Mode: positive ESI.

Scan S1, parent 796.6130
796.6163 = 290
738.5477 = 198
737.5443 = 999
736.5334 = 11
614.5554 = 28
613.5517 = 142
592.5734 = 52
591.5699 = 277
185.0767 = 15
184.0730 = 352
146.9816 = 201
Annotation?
Tentative composition C44H88NNaO7P+. Elutes at 3653 s.
Annotated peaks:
- 796.6163 C44H88NNaO7P+ (precursor)
- 737.5443 C41H79NaO7P+ loss of C3H9N
- 591.5699 C39H75O3+
- 146.9816 C2H5NaO4P+

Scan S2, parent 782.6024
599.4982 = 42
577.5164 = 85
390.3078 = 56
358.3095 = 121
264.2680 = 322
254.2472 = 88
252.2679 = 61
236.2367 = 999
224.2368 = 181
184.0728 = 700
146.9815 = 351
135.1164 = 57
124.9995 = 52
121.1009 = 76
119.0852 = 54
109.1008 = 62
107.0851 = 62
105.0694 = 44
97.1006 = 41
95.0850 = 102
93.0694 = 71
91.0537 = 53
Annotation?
Tentative composition C45H85NO7P+. Class: Glycerophospholipids. Elutes at 3659 s.
Annotated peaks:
- 577.5164 C37H69O4+
- 358.3095 C24H40NO+
- 264.2680 C18H34N+
- 254.2472 C16H32NO+
- 252.2679 C17H34N+
- 236.2367 C16H30N+
- 224.2368 C15H30N+
- 184.0728 C5H15NO4P+
- 135.1164 C10H15+
- 124.9995 C2H6O4P+
- 121.1009 C9H13+
- 119.0852 C9H11+
- 109.1008 C8H13+
- 107.0851 C8H11+
- 105.0694 C8H9+
- 97.1006 C7H13+
- 95.0850 C7H11+
- 93.0694 C7H9+
- 91.0537 C7H7+

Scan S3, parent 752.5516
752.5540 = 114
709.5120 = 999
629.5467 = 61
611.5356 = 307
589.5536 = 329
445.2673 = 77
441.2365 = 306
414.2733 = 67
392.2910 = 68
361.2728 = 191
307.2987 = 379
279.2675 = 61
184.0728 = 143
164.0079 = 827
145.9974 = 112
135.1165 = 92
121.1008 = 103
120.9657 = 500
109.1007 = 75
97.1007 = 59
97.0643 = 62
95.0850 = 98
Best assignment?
Neutral losses: C2H8NO4P to 611.5356. Small ions: 135.1165 C10H15+, 121.1008 C9H13+, 109.1007 C8H13+, 97.1007 C7H13+, 97.0643 C6H9O+, 95.0850 C7H11+. Elutes at 3662 s.

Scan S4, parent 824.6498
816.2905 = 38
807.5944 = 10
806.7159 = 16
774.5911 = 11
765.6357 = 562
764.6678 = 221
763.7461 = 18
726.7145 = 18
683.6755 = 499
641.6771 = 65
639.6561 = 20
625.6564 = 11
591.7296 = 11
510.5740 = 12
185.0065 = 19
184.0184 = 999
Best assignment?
Composition C48H91NO7P+; not identified further. This scan alone may not settle the call. Elutes at 3665 s.

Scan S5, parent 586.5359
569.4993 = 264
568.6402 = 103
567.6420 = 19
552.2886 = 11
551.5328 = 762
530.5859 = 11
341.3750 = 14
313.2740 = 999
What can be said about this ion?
Composition C35H72NO5+; not identified further. This scan alone may not settle the call. Elutes at 3667 s.

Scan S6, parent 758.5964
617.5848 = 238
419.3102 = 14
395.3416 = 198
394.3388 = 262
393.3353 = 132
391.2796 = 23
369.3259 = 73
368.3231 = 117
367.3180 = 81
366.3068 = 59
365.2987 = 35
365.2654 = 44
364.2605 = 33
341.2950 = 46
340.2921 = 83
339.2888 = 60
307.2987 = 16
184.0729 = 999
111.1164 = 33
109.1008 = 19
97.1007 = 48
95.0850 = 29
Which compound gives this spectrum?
Tentative composition C43H85NO7P+. Class: Glycerophospholipids. Elutes at 3668 s.
Annotated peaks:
- 617.5848 C41H77O3+
- 393.3353 C25H45O3+
- 339.2888 C21H39O3+
- 184.0729 C5H15NO4P+
- 97.1007 C7H13+

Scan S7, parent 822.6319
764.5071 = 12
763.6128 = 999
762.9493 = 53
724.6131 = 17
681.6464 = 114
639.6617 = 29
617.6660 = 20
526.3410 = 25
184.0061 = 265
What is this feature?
Tentative composition C48H89NO7P+. This scan alone may not settle the call. Much of the strong signal is not assigned to this ion. Elutes at 3670 s.

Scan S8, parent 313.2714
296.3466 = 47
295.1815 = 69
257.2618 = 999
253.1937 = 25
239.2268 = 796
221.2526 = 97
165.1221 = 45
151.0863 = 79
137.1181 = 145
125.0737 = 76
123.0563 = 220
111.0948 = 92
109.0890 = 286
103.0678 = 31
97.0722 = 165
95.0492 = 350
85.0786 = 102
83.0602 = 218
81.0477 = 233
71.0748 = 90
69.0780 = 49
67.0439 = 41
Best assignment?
Tentative composition C19H37O3+. This scan alone may not settle the call. Much of the strong signal is not assigned to this ion. Elutes at 3671 s.

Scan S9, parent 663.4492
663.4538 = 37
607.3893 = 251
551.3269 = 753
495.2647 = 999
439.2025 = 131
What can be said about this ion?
[M+H]+ of C42H63O4P; probably Tris(2,4-di-tert-butylphenyl)phosphate, CC(C)(C)c1ccc(OP(=O)(Oc2ccc(C(C)(C)C)cc2C(C)(C)C)Oc2ccc(C(C)(C)C)cc2C(C)(C)C)c(C(C)(C)C)c1 or a near isomer. Class: Organic phosphoric acids and derivatives. Elutes at 3671 s.
Annotated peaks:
- 663.4538 C42H64O4P+ (precursor)
- 607.3893 C38H56O4P+ loss of C4H8
- 551.3269 C34H48O4P+
- 495.2647 C30H40O4P+
- 439.2025 C26H32O4P+
Ranked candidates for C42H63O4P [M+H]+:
- Tris(2,4-di-tert-butylphenyl)phosphate, CC(C)(C)c1ccc(OP(=O)(Oc2ccc(C(C)(C)C)cc2C(C)(C)C)Oc2ccc(C(C)(C)C)cc2C(C)(C)C)c(C(C)(C)C)c1: 0.40
- tris(3,5-ditert-butylphenyl) phosphate, CC(C)(C)c1cc(OP(=O)(Oc2cc(C(C)(C)C)cc(C(C)(C)C)c2)Oc2cc(C(C)(C)C)cc(C(C)(C)C)c2)cc(C(C)(C)C)c1: 0.04
- none of these: 0.56

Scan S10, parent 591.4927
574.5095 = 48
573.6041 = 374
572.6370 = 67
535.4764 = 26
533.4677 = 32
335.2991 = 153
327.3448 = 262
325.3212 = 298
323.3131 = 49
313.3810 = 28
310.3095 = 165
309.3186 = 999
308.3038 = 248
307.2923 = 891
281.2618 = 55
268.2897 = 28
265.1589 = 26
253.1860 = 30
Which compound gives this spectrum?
Composition C35H68NaO5+; not identified further. This scan alone may not settle the call. Elutes at 3677 s.

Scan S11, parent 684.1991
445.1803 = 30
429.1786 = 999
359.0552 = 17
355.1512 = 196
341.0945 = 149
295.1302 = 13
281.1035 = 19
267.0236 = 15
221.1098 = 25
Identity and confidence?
Likely siloxane background ion. This scan alone may not settle the call. Elutes at 3678 s.

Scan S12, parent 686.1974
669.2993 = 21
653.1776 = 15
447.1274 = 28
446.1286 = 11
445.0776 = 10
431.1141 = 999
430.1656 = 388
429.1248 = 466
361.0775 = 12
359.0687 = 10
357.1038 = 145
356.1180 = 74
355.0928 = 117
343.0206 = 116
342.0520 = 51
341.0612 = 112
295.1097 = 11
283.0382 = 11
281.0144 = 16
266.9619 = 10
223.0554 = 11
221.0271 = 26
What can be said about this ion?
Likely siloxane background ion. This scan alone may not settle the call. Elutes at 3679 s.

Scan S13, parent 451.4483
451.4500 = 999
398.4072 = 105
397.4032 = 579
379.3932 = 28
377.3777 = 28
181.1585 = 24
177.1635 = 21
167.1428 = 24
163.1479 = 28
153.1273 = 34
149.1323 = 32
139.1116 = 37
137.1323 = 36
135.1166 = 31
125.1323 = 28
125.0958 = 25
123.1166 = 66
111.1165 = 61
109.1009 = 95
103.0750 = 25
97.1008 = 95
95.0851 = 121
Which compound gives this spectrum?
Ranked ion formulas (unconfirmed): C30H59O2+ 0.89. Under C30H59O2+: fragments: 397.4032 C26H53O2+, 379.3932 C26H51O+, 377.3777 C26H49O+, 181.1585 C12H21O+, 167.1428 C11H19O+, 163.1479 C12H19+, 153.1273 C10H17O+, 149.1323 C11H17+, 139.1116 C9H15O+, 137.1323 C10H17+, 135.1166 C10H15+, 125.1323 C9H17+, 125.0958 C8H13O+, 123.1166 C9H15+, 111.1165 C8H15+, 109.1009 C8H13+, 103.0750 C5H11O2+, 97.1008 C7H13+, 95.0851 C7H11+. Elutes at 3682 s.

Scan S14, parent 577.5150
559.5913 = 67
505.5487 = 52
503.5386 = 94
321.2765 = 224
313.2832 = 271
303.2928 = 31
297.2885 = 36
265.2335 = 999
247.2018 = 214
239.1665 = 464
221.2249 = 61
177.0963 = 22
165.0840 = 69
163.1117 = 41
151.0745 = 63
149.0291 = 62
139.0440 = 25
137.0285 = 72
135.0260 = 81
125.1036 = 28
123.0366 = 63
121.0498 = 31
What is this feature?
Tentative composition C37H69O4+. This scan alone may not settle the call. Elutes at 3683 s.

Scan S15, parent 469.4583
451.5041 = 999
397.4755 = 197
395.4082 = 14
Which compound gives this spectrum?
Tentative composition C30H61O3+. This scan alone may not settle the call. Much of the strong signal is not assigned to this ion. Elutes at 3683 s.

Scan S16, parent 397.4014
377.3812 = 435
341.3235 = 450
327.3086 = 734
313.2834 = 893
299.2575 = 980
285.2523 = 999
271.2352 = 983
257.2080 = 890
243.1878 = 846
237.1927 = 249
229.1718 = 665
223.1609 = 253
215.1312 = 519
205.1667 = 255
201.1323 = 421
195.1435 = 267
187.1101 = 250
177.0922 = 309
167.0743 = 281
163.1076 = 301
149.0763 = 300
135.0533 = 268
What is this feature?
Tentative composition C26H53O2+. Much of the strong signal is not assigned to this ion. Elutes at 3684 s.

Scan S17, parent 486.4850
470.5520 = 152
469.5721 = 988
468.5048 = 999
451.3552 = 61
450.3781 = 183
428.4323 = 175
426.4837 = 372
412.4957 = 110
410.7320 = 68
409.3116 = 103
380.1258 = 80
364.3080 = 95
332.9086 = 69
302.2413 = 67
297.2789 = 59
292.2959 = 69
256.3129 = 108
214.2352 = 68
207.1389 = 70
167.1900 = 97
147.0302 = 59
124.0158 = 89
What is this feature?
Tentative composition C30H64NO3+. This scan alone may not settle the call. Elutes at 3685 s.

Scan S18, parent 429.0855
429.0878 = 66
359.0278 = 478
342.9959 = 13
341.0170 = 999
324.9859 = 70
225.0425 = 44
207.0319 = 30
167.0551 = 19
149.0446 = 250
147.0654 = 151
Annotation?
Likely siloxane background ion. Elutes at 3686 s.

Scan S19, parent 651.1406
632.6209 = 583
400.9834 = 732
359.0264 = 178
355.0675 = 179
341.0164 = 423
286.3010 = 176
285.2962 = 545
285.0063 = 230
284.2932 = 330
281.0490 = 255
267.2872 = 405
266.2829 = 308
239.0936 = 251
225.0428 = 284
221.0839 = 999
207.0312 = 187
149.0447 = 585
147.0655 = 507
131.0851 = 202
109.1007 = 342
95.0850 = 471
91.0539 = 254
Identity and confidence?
Small ions: 131.0851 C10H11+, 109.1007 C8H13+, 95.0850 C7H11+, 91.0539 C7H7+. Commonly read as 91.0539 (benzyl or tropylium), though other structures fit. Elutes at 3686 s.

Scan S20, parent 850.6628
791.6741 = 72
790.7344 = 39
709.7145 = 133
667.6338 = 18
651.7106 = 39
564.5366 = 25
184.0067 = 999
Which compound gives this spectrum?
Composition C50H93NO7P+; not identified further. This scan alone may not settle the call. Elutes at 3694 s.

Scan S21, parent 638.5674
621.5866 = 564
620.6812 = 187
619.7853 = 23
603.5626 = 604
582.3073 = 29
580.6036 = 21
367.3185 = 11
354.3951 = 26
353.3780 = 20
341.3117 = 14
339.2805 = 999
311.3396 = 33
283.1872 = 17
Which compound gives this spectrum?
Composition C39H76NO5+; not identified further. This scan alone may not settle the call. Much of the strong signal is not assigned to this ion. Elutes at 3702 s.

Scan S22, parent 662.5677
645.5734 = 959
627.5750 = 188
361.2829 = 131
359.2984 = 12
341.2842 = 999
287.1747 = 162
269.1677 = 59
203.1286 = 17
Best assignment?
Tentative composition C41H76NO5+. This scan alone may not settle the call. Elutes at 3711 s.

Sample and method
Organism or sample type: Homo sapiens
Mass spectrometer: LTQ Orbitrap Velos
Study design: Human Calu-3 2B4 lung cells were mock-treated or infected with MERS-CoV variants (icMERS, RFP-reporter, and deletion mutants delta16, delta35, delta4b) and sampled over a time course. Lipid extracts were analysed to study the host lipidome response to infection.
Time: 7 hours
Material: Calu-3 2B4 cells
Treatment: mock infection
Method: lipidomics, positive mode
Dataset: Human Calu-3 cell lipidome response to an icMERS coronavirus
